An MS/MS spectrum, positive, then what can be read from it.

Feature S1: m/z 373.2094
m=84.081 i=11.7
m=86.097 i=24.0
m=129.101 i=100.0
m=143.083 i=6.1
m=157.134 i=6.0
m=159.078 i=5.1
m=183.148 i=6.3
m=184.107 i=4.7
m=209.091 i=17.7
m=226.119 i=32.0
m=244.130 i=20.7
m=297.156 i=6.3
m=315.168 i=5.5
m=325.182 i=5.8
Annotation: Candidate ion formulas, none certain: C21H29N2O4+ (74% of fragment height). Fragments with one fitting formula: 84.081 C5H10N+. Elutes at 1.3 min.

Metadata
Source: Mus musculus
Instrument: impact
Preparation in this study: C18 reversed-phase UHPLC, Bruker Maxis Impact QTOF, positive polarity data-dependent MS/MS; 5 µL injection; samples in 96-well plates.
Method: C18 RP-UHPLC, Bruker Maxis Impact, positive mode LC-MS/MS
Keywords: GNPS, Metabolomics, mus musculus
MassIVE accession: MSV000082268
